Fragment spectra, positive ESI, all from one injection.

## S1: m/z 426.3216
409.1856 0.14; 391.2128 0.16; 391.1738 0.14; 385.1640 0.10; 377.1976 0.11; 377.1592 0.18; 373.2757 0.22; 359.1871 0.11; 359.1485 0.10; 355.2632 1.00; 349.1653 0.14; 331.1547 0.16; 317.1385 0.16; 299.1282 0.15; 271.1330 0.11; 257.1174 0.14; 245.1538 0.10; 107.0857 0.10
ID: [M+NH4]+ of C24H40O5; a weak lead is cholic acid, CC(CCC(=O)O)C1CCC2C3C(O)CC4CC(O)CCC4(C)C3CC(O)C12C or something close to it. Some main peaks are unassigned, so the spectrum may be mixed. tR 8.9 min.

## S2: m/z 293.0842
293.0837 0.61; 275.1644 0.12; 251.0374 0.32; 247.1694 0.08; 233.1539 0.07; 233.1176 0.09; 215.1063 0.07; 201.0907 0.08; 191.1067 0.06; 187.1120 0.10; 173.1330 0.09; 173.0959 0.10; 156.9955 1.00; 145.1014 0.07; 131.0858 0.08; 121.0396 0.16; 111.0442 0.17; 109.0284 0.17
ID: [M+H]+ of C15H16O4S; probably 4-((4-Isopropoxyphenyl)sulfonyl)phenol, CC(C)Oc1ccc(S(=O)(=O)c2ccc(O)cc2)cc1 or a near isomer. Likely class: Benzene and substituted derivatives. tR 8.9 min.
Peak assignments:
  109.0284 C6H5O2+
  111.0442 C6H7O2+
  131.0858 C10H11+
  145.1014 C11H13+
  156.9955 C6H5O3S+
  173.0959 C12H13O+
  173.1330 C13H17+
  187.1120 C13H15O+
  191.1067 C12H15O2+
  201.0907 C13H13O2+ (C2H4O2S lost)
  215.1063 C14H15O2+ (CH2O2S lost)
  233.1176 C14H17O3+ (COS lost)
  251.0374 C12H11O4S+ (C3H6 lost)
  293.0837 precursor
Ranked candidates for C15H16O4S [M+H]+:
  4-((4-Isopropoxyphenyl)sulfonyl)phenol, CC(C)Oc1ccc(S(=O)(=O)c2ccc(O)cc2)cc1 (0.34)
  none of these (0.66)

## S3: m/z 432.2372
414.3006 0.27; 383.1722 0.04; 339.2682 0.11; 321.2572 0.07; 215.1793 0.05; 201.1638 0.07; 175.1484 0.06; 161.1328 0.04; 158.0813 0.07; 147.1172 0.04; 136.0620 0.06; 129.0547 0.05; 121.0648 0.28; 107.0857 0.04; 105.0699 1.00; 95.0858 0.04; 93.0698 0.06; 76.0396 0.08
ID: Formula candidates: C24H34NO6+ (78% of fragment height). By mass alone: 158.0813 C7H12NO3+, 136.0620 C5H6N5+, 121.0648 C8H9O+, 105.0699 C8H9+, 93.0698 C7H9+, 76.0396 C2H6NO2+. tR 9.0 min.

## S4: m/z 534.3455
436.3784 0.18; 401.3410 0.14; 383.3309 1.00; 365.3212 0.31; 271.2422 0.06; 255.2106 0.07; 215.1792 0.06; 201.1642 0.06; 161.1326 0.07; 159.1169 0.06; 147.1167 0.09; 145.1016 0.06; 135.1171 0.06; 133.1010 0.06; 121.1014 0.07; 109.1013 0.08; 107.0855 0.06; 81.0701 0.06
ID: Composition C27H52NO7S+; not identified further. A better scan would help confirm this. tR 9.1 min.

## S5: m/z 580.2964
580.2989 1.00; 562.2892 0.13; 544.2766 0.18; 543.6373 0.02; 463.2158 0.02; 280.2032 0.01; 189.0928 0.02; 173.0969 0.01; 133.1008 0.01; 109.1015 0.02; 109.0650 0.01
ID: Losses from the precursor: 2 H2O to 544.2766. By mass alone: 133.1008 C10H13+, 109.1015 C8H13+, 109.0650 C7H9O+. tR 9.3 min.

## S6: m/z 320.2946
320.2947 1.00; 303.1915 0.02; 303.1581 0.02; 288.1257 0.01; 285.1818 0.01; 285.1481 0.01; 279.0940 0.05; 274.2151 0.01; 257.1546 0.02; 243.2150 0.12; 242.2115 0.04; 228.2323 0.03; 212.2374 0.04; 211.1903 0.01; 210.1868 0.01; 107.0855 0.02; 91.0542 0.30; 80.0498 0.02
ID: Likely formula C21H37NO ([M+H]+, ion C21H38NO+). Likely class: Benzene and substituted derivatives. tR 9.4 min.
Peak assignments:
  80.0498 C5H6N+
  91.0542 C7H7+
  107.0855 C8H11+
  212.2374 C14H30N+
  228.2323 C14H30NO+ (C7H8 lost)
  320.2947 precursor
Ranked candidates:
  Funtumidine, CC(O)C1CCC2C3CCC4CC(N)CCC4(C)C3CCC12C as [M+H]+ (0.05)
  benzyl-(2-hydroxydodecyl)-dimethylazanium, CCCCCCCCCCC(O)C[N+](C)(C)Cc1ccccc1 as [M]+ (0.05)
  none of these (0.90)

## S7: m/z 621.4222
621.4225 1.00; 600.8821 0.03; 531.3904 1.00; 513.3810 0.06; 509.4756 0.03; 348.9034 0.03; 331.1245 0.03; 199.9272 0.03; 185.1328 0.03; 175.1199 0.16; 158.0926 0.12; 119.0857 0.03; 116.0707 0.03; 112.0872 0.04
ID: Ion formula probably C33H57N4O7+. tR 9.4 min.
Peak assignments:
  158.0926 C6H12N3O2+
  175.1199 C6H15N4O2+
  513.3810 C30H49N4O3+
  531.3904 C30H51N4O4+ (C3H6O3 lost)
  621.4225 precursor

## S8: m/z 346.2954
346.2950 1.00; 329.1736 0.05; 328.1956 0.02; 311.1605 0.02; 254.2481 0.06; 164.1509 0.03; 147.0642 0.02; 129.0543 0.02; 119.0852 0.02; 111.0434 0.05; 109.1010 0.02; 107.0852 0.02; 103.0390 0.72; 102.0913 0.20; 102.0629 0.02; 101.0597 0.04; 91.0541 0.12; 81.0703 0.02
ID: Ion formula probably C19H40NO4+. Another ion of the same compound would help confirm this. tR 9.6 min.
Peak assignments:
  91.0541 C7H7+
  101.0597 C5H9O2+
  102.0913 C5H12NO+
  103.0390 C4H7O3+
  111.0434 C6H7O2+
  254.2481 C16H32NO+ (C3H8O3 lost)
  346.2950 precursor

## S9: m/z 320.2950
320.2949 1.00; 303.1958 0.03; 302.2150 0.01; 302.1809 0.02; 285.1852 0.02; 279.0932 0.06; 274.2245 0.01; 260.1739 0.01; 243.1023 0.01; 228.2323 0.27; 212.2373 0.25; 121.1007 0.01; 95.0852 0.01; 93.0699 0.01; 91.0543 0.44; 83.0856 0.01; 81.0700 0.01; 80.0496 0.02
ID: Likely formula C21H38NO ([M]+, ion C21H38NO+). Likely class: Benzene and substituted derivatives. tR 9.8 min.
Peak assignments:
  91.0543 C7H7+
  212.2373 C14H30N+
  228.2323 C14H30NO+ (C7H8 lost)
  320.2949 precursor
Ranked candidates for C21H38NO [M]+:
  benzyl-(12-hydroxydodecyl)-dimethylazanium, C[N+](C)(CCCCCCCCCCCCO)Cc1ccccc1 (0.30)
  benzyl-(2-hydroxydodecyl)-dimethylazanium, CCCCCCCCCCC(O)C[N+](C)(C)Cc1ccccc1 (0.12)
  benzyl-(11-hydroxydodecyl)-dimethylazanium, CC(O)CCCCCCCCCC[N+](C)(C)Cc1ccccc1 (0.10)
  none of these (0.48)

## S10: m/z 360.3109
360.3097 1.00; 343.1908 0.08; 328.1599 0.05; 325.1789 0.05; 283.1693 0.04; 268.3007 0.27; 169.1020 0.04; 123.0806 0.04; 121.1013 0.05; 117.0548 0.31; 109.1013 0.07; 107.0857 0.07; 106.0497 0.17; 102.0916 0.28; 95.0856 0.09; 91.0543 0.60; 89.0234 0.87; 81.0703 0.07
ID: Ion formula probably C20H42NO4+. tR 9.8 min.
Peak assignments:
  81.0703 C6H9+
  89.0234 C3H5O3+
  91.0543 C7H7+
  95.0856 C7H11+
  102.0916 C5H12NO+
  106.0497 C3H8NO3+
  107.0857 C8H11+
  109.1013 C8H13+
  117.0548 C5H9O3+
  121.1013 C9H13+
  123.0806 C8H11O+
  268.3007 C18H38N+ (C2H4O4 lost)
  360.3097 precursor

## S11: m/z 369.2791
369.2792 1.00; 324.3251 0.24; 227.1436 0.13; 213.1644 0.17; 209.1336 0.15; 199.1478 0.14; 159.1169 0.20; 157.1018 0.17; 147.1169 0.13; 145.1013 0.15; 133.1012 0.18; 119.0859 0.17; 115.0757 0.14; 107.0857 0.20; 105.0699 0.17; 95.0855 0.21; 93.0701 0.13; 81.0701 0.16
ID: Composition C25H37O2+; not identified further. tR 9.9 min.
Peak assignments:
  81.0701 C6H9+
  93.0701 C7H9+
  95.0855 C7H11+
  105.0699 C8H9+
  107.0857 C8H11+
  115.0757 C6H11O2+
  119.0859 C9H11+
  133.1012 C10H13+
  145.1013 C11H13+
  147.1169 C11H15+
  157.1018 C12H13+
  159.1169 C12H15+
  199.1478 C15H19+
  213.1644 C16H21+
  227.1436 C16H19O+
  369.2792 precursor

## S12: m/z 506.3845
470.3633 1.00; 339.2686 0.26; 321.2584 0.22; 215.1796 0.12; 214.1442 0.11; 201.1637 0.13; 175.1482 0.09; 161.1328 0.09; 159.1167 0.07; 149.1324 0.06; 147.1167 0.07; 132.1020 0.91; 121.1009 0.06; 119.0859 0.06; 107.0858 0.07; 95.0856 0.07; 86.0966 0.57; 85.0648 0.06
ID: [M+H]+ of C30H51NO5; probably leucinodeoxycholic acid, CC(C)CC(NC(=O)CCC(C)C1CCC2C3CCC4CC(O)CCC4(C)C3CC(O)C12C)C(=O)O or a near isomer. Likely class: Steroids and steroid derivatives. tR 10.0 min.
Peak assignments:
  85.0648 C5H9O+
  86.0966 C5H12N+
  95.0856 C7H11+
  107.0858 C8H11+
  119.0859 C9H11+
  121.1009 C9H13+
  132.1020 C6H14NO2+
  147.1167 C11H15+
  149.1324 C11H17+
  159.1167 C12H15+
  161.1328 C12H17+
  175.1482 C13H19+
  201.1637 C15H21+
  214.1442 C11H20NO3+
  215.1796 C16H23+
  470.3633 C30H48NO3+ (2 H2O lost)
Ranked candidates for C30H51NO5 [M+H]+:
  leucinodeoxycholic acid, CC(C)CC(NC(=O)CCC(C)C1CCC2C3CCC4CC(O)CCC4(C)C3CC(O)C12C)C(=O)O (0.72)
  Ile-DCA, CCC(C)C(NC(=O)CCC(C)C1CCC2C3CCC4CC(O)CCC4(C)C3CC(O)C12C)C(=O)O (0.03)
  none of these (0.25)

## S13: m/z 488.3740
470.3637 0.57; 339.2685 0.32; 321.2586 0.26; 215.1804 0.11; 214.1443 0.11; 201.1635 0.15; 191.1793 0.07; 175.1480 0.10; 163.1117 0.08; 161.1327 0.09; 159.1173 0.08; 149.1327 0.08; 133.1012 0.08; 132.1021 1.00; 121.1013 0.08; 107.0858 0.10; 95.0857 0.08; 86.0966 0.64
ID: [M+H-H2O]+ of C30H51NO5; a weak lead is leucinodeoxycholic acid, CC(C)CC(NC(=O)CCC(C)C1CCC2C3CCC4CC(O)CCC4(C)C3CC(O)C12C)C(=O)O or something close to it. Likely class: Steroids and steroid derivatives. tR 10.0 min.
Peak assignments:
  86.0966 C5H12N+
  95.0857 C7H11+
  107.0858 C8H11+
  121.1013 C9H13+
  132.1021 C6H14NO2+
  133.1012 C10H13+
  149.1327 C11H17+
  159.1173 C12H15+
  161.1327 C12H17+
  163.1117 C11H15O+
  175.1480 C13H19+
  191.1793 C14H23+
  201.1635 C15H21+
  214.1443 C11H20NO3+
  215.1804 C16H23+
  339.2685 C24H35O+
  470.3637 C30H48NO3+ (H2O lost)

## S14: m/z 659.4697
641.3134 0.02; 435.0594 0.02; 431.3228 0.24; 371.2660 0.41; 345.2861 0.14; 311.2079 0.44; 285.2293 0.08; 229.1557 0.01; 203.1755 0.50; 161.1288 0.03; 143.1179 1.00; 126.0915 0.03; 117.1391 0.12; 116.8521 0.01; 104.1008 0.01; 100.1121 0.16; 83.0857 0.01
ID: Likely formula C32H62N6O8 ([M+H]+, ion C32H63N6O8+). Likely class: Organic carbonic acids and derivatives. tR 10.3 min.
Peak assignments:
  100.1121 C6H14N+
  117.1391 C6H17N2+
  143.1179 C7H15N2O+
  203.1755 C10H23N2O2+
  285.2293 C14H29N4O2+
  311.2079 C15H27N4O3+
  345.2861 C17H37N4O3+
  371.2660 C18H35N4O4+
  431.3228 C21H43N4O5+
Ranked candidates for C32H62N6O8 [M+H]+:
  CC(C)OC(=O)NCCCCCCNC(=O)N(CCCCCCNC(=O)OC(C)C)C(=O)NCCCCCCNC(=O)OC(C)C (in silico) (0.21)
  none of these (0.79)

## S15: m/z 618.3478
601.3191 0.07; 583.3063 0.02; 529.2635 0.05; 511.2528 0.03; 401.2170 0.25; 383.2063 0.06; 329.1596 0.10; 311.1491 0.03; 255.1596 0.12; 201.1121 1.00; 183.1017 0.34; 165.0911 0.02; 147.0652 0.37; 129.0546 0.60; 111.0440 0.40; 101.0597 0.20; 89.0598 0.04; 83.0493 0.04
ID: [M+NH4]+ of C30H48O12, probably (AA-BD)3 cyclic, O=C1CCCCC(=O)OCCCCOC(=O)CCCCC(=O)OCCCCOC(=O)CCCCC(=O)OCCCCO1. Likely class: Carboxylic acids and derivatives. tR 10.3 min.
Peak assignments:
  101.0597 C5H9O2+
  111.0440 C6H7O2+
  129.0546 C6H9O3+
  147.0652 C6H11O4+
  183.1017 C10H15O3+
  201.1121 C10H17O4+
  255.1596 C14H23O4+
  329.1596 C16H25O7+
  383.2063 C20H31O7+
  401.2170 C20H33O8+
  529.2635 C26H41O11+ (C4H11NO lost)
Ranked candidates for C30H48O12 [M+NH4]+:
  (AA-BD)3 cyclic, O=C1CCCCC(=O)OCCCCOC(=O)CCCCC(=O)OCCCCOC(=O)CCCCC(=O)OCCCCO1 (0.81)
  none of these (0.19)

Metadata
Source given for the study: environmental samples
Acquired on: Q Exactive
Extract: solid phase extraction (PPL), methanol
Material: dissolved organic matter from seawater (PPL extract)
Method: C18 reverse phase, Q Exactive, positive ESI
Dataset: Lab ETNP 2017 and 2018
MassIVE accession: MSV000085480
